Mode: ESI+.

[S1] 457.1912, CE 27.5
strong (>30%): 131.0703 [C6H11O3+] 57.0343 [C3H5O+]
medium (5-30%): 129.0546 [C6H9O3+] 117.0548 [C5H9O3+] 177.0756 [C7H13O5+] 127.0390 [C6H7O3+] 99.0444 [C5H7O2+] 59.0499 [C3H7O+] 101.0601 [C5H9O2+] 85.0290 [C4H5O2+] 97.0288 [C5H5O2+] 153.0181 [C7H5O4+] 69.0343 [C4H5O+] 277.1544
weak (<5%): 81.0341 [C5H5O+] 83.0499 [C5H7O+] 109.0286 [C6H5O2+] 138.0912 259.1443 159.0657 [C7H11O4+] 321.1173 [C13H21O9+] 295.1647
Assignment: C18H33O13+; most likely C18H32O13 as [M+H]+. No structure assigned. Confidence 0.78.

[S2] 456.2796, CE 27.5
strong (>30%): 85.0290 [C4H5O2+] 145.0494 [C6H9O4+] 97.0288 [C5H5O2+] 127.0390 [C6H7O3+]
medium (5-30%): 73.0291 [C3H5O2+] 69.0342 [C4H5O+] 163.0600 [C6H11O5+] 133.0495 [C5H9O4+] 115.0391 [C5H7O3+] 57.0343 [C3H5O+] 61.0292 [C2H5O2+] 55.0187 [C3H3O+] 109.0287 [C6H5O2+] 81.0341 [C5H5O+] 91.0394 [C3H7O3+] 95.0860 [C7H11+]
weak (<5%): 107.0858 [C8H11+] 81.0705 [C6H9+] 99.0445 [C5H7O2+] 109.1014 [C8H13+] 67.0550 [C5H7+]
Assignment: [M+NH4]+ of C20H38O10; a weak lead is CCCCCCCCOC1OC(COC2OC(C)C(O)C(O)C2O)C(O)C(O)C1O or something close to it. Class: Fatty Acyls. Confidence 0.52.

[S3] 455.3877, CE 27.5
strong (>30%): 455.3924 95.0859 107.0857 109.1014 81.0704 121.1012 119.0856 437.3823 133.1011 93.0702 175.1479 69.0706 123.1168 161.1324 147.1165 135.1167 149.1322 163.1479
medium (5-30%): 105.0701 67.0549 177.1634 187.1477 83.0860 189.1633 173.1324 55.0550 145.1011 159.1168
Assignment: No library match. Tentative formulas, best first: C31H51O2+ (86% of fragment height). Under C31H51O2+: peaks explained: 189.1633 C14H21+, 187.1477 C14H19+, 177.1634 C13H21+, 175.1479 C13H19+, 173.1324 C13H17+, 163.1479 C12H19+, 161.1324 C12H17+, 159.1168 C12H15+, 149.1322 C11H17+, 147.1165 C11H15+, 145.1011 C11H13+, 135.1167 C10H15+, 133.1011 C10H13+, 123.1168 C9H15+, 121.1012 C9H13+, 119.0856 C9H11+, 109.1014 C8H13+, 107.0857 C8H11+, 105.0701 C8H9+, 95.0859 C7H11+, 93.0702 C7H9+, 83.0860 C6H11+, 81.0704 C6H9+, 69.0706 C5H9+, 67.0549 C5H7+, 55.0550 C4H7+.

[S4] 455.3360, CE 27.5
strong (>30%): 81.0705 [C6H9+] 95.0860 [C7H11+] 147.0440 [C9H7O2+] 109.1014 [C8H13+] 107.0858 [C8H11+] 69.0706 [C5H9+] 85.0290 [C4H5O2+] 93.0704 [C7H9+] 67.0550 [C5H7+] 105.0701 [C8H9+] 123.1169 [C9H15+] 119.0857 [C9H11+] 91.0547 [C7H7+] 137.1324 [C10H17+] 121.1014 [C9H13+]
medium (5-30%): 79.0548 [C6H7+] 145.1010 [C11H13+] 55.0550 [C4H7+] 135.1168 [C10H15+] 133.1012 [C10H13+] 83.0861 [C6H11+] 149.1324 [C11H17+] 147.1167 [C11H15+] 69.0342 [C4H5O+] 119.0492 [C8H7O+] 127.0389 [C6H7O3+] 131.0856 [C10H11+] 81.0341 [C5H5O+]
Assignment: Tentative composition C26H47O6+. Confidence 0.86.

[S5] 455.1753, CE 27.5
strong (>30%): 131.0702 [C6H11O3+] 57.0343 [C3H5O+] 69.0342 [C4H5O+] 99.0444 [C5H7O2+]
medium (5-30%): 117.0548 [C5H9O3+] 81.0340 [C5H5O+] 127.0389 [C6H7O3+] 97.0287 [C5H5O2+] 145.0492 [C6H9O4+] 85.0290 [C4H5O2+] 113.0599 [C6H9O2+] 109.0286 [C6H5O2+] 419.1528 71.0497 [C4H7O+] 321.1173 [C13H21O9+] 129.0546 [C6H9O3+] 243.0858 [C11H15O6+]
weak (<5%): 141.0545 [C7H9O3+] 437.1642 153.0181 [C7H5O4+] 163.0600 [C6H11O5+] 303.1077 [C13H19O8+]
Assignment: C18H31O13+; most likely C18H30O13 as [M+H]+. No structure assigned. Confidence 0.72.

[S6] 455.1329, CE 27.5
strong (>30%): 147.0439 [C9H7O2+]
medium (5-30%): 119.0492 [C8H7O+] 91.0547 [C7H7+]
Assignment: Tentative composition C24H23O9+. Confidence 0.79.

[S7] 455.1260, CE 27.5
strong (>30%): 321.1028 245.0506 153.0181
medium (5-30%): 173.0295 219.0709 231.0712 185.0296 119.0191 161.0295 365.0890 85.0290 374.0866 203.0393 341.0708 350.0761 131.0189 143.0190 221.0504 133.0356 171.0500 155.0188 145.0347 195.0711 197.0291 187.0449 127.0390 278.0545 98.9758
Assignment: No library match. Formula: undetermined. Low-mass fragments fit 127.0390 C6H7O3+, 85.0290 C4H5O2+.

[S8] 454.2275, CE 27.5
strong (>30%): 160.1331 [C8H18NO2+] 145.0858 [C7H13O3+] 454.2281 [C19H36NO11+ (precursor)] 146.0599 [C9H8NO+] 85.0289 [C4H5O2+] 57.0343 [C3H5O+] 71.0498 [C4H7O+] 322.1857 [C14H28NO7+] 174.0549 [C10H8NO2+] 85.0653 [C5H9O+] 97.0288 [C5H5O2+]
medium (5-30%): 99.0807 [C6H11O+] 292.0748 116.1071 [C6H14NO+] 69.0342 [C4H5O+] 86.0969 [C5H12N+] 127.0390 [C6H7O3+] 102.0917 [C5H12NO+] 300.0861 73.0291 [C3H5O2+] 131.0703 [C6H11O3+] 142.1225 [C8H16NO+] 55.0187 [C3H3O+] 127.0753 [C7H11O2+] 257.1750 [C14H25O4+] 396.1869 [C16H30NO10+ loss of C3H6O] 115.0393 [C5H7O3+] 81.0342 [C5H5O+]
Assignment: Tentative composition C19H36NO11+. Confidence 0.71.

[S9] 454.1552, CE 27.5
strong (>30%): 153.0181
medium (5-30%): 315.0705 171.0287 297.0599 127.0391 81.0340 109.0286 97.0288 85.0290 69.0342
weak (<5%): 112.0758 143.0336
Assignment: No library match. Formula: undetermined. Low-mass fragments fit 127.0391 C6H7O3+, 109.0286 C6H5O2+, 97.0288 C5H5O2+, 85.0290 C4H5O2+, 81.0340 C5H5O+.

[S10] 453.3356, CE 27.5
strong (>30%): 201.1635 [C15H21+] 81.0704 [C6H9+] 187.1479 [C14H19+] 119.0856 [C9H11+] 95.0859 [C7H11+] 107.0857 [C8H11+] 145.1010 [C11H13+] 105.0701 [C8H9+] 133.1011 [C10H13+] 159.1167 [C12H15+] 109.1014 [C8H13+] 121.1013 [C9H13+] 205.1585 [C14H21O+] 175.1478 [C13H19+] 131.0854 [C10H11+] 93.0704 [C7H9+] 67.0549 [C5H7+] 407.3317 [C29H43O+ loss of CH2O2] 435.3287 453.3357 [C30H45O3+ (precursor)] 147.1166 [C11H15+] 91.0547 [C7H7+] 173.1321 [C13H17+] 135.1167 [C10H15+] 189.1634 [C14H21+] 69.0705 [C5H9+] 161.1323 [C12H17+]
medium (5-30%): 177.1635 [C13H21+]
Assignment: [M+H-H2O]+ of C30H46O4; a weak lead is C=C(C)C1CCC2(C(=O)O)CCC3(C)C(CCC4C5(C)CCC(=O)C(C)(C)C5C(O)CC43C)C12 or something close to it. Class: Prenol lipids. Confidence 0.55.
Ranked candidates: C=C(C)C1CCC2(C(=O)O)CCC3(C)C(CCC4C5(C)CCC(=O)C(C)(C)C5C(O)CC43C)C12 as [M+H-H2O]+ 34%; CC(C)C1C2CC3(CCC4(C)C(=CCC5C6(C)CCC(=O)C(C)(C)C6CCC54C)C13)C(=O)O2 as [M+H]+ 4%; none of these 62%

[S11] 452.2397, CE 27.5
strong (>30%): 184.0731 [C5H15NO4P+]
medium (5-30%): 86.0969 [C5H12N+] 124.9999 [C2H6O4P+] 452.2402 [C20H39NO8P+ (precursor)] 60.0816 [C3H10N+]
Assignment: Tentative composition C20H39NO8P+. Class: Glycerophospholipids. Confidence 0.88.

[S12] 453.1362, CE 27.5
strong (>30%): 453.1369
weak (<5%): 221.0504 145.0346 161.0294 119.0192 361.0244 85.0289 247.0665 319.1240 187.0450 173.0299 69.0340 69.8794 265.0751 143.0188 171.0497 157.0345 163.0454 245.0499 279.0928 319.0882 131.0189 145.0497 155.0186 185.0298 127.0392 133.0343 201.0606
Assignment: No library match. Formula: undetermined. Low-mass fragments fit 145.0497 C6H9O4+, 127.0392 C6H7O3+, 85.0289 C4H5O2+, 69.0340 C4H5O+.

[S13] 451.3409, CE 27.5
strong (>30%): 125.0234 [C6H5O3+] 185.0443 [C8H9O5+] 451.3413 [C27H47O5+ (precursor)]
medium (5-30%): 167.0339 [C8H7O4+] 57.0707 [C4H9+] 71.0862 [C5H11+] 139.0388 [C7H7O3+] 149.0231 [C8H5O3+] 325.2002 [C18H29O5+] 85.1019 [C6H13+] 311.1849 [C17H27O5+] 181.0857 [C10H13O3+] 339.2155 69.0706 [C5H9+] 241.1066 [C12H17O5+] 255.1224 [C13H19O5+] 269.1380 [C14H21O5+] 55.0187 [C3H3O+]
weak (<5%): 283.1532 167.0702 [C9H11O3+] 195.1009 [C11H15O3+] 395.2789 [C23H39O5+ loss of C4H8] 297.1689 [C16H25O5+] 173.0441 [C7H9O5+] 81.0705 [C6H9+] 367.2496 353.2314 [C20H33O5+ loss of C7H14]
Assignment: Tentative composition C27H47O5+. Confidence 0.56.

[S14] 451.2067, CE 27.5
strong (>30%): 289.1541 [C16H21N2O3+] 164.0704 [C9H10NO2+]
medium (5-30%): 271.1437 [C16H19N2O2+] 120.0808 [C8H10N+] 148.0755 [C9H10NO+] 243.1488 [C15H19N2O+] 81.0704 [C6H9+] 124.0756 [C7H10NO+]
weak (<5%): 290.1571 134.0599 [C8H8NO+] 95.0860 [C7H11+]
Assignment: Tentative composition C22H31N2O8+. Confidence 0.81.

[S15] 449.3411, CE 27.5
strong (>30%): 225.0908 [C15H13O2+] 449.3413 [C31H45O2+ (precursor)] 187.0751 [C12H11O2+]
medium (5-30%): 211.0751 [C14H11O2+] 69.0706 [C5H9+] 57.0707 [C4H9+] 83.0861 [C6H11+] 81.0703 [C6H9+] 55.0550 [C4H7+] 71.0861 [C5H11+] 97.1015 [C7H13+] 105.0339 [C7H5O+] 95.0858 [C7H11+] 109.1013 [C8H13+]
weak (<5%): 267.1386 [C18H19O2+] 239.1072 [C16H15O2+] 171.0808 [C12H11O+]
Assignment: Tentative composition C31H45O2+. Confidence 0.70.
Ranked candidates: CC(=CCC1=C(C)C(=O)c2ccccc2C1=O)CCC=C(C)CCCC(C)CCCC(C)C as [M+H]+ 21%; CC1=C(C=CC(C)(O)CCCC(C)CCCC(C)CCCC(C)C)C(=O)c2ccccc2C1=O as [M+H-H2O]+ 7%; none of these 72%

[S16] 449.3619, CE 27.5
strong (>30%): 449.3614 [C28H49O4+ (precursor)] 431.3509 403.3566 [C27H47O2+ loss of CH2O2] 111.0442 [C6H7O2+] 183.0648 [C9H11O4+] 125.0596 [C7H9O2+] 69.0706 [C5H9+] 81.0705 [C6H9+]
medium (5-30%): 57.0707 [C4H9+] 95.0859 [C7H11+] 165.0546 [C9H9O3+] 55.0551 [C4H7+] 99.0443 [C5H7O2+] 153.0545 [C8H9O3+] 67.0549 [C5H7+] 83.0860 [C6H11+] 137.0596 [C8H9O2+] 93.0703 [C7H9+] 97.1016 [C7H13+] 385.3442 71.0862 [C5H11+] 91.0548 [C7H7+] 413.3400 105.0698 [C8H9+] 107.0857 [C8H11+] 111.1170 [C8H15+] 113.0599 [C6H9O2+] 109.1013 [C8H13+]
Assignment: The ion is C28H49O4+. Confidence 0.94.

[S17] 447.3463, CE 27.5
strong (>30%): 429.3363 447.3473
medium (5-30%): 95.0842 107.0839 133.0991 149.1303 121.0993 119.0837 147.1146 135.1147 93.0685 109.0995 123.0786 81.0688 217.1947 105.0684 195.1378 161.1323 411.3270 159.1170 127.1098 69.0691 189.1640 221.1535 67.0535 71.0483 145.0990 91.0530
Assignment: The ion is C28H47O4+.

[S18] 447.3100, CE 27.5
strong (>30%): 429.3025 119.0857 [C9H11+] 189.1636 [C14H21+] 133.1012 [C10H13+] 93.0703 [C7H9+] 95.0859 [C7H11+] 107.0858 [C8H11+] 81.0705 [C6H9+] 411.2897 [C27H39O3+ loss of 2 H2O] 105.0701 [C8H9+] 121.1012 [C9H13+] 79.0548 [C6H7+] 67.0549 [C5H7+] 145.1010 [C11H13+] 135.1168 [C10H15+] 91.0546 [C7H7+] 55.0551 [C4H7+] 147.1165 [C11H15+] 81.0341 [C5H5O+] 131.0854 [C10H11+] 447.3156 [C27H43O5+ (precursor)] 159.1167 [C12H15+] 109.1015 [C8H13+]
medium (5-30%): 161.0960 [C11H13O+] 95.0496 [C6H7O+] 207.1015 [C12H15O3+] 163.1113 [C11H15O+] 173.1322 [C13H17+]
Assignment: The ion is C27H43O5+. Confidence 0.96.

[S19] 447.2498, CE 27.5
strong (>30%): 335.2576 [C21H35O3+] 113.0001 [CH6O4P+] 81.0705 [C6H9+] 67.0549 [C5H7+] 95.0860 [C7H11+] 447.2507 [C22H40O7P+ (precursor)] 93.0703 [C7H9+] 79.0548 [C6H7+]
medium (5-30%): 107.0858 [C8H11+] 69.0706 [C5H9+] 55.0550 [C4H7+] 57.0343 [C3H5O+] 169.0258 [C4H10O5P+] 109.1014 [C8H13+] 98.9846 [H4O4P+] 311.2575 [C19H35O3+] 136.9999 [C3H6O4P+] 121.1012 [C9H13+] 155.0104 [C3H8O5P+] 83.0861 [C6H11+] 119.0856 [C9H11+] 135.1168 [C10H15+] 91.0545 [C7H7+] 105.0702 [C8H9+] 145.1012 [C11H13+] 133.1011 [C10H13+] 261.2214 [C18H29O+] 131.0858 [C10H11+]
Assignment: Tentative composition C22H40O7P+. Confidence 0.54.
Ranked candidates for C22H39O7P [M+H]+: CCC=CCC=CCC=CCCCCCCCC(=O)OCC(O)COP(=O)(O)OC (in silico) 17%; none of these 83%

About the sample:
Species named by the depositors: Quercus aliena var. acutiserrata
MS platform: Q Exactive
Project: Reference metabolome of Quercus aliena var. acutiserrata, several tissues, redundant spectra removed
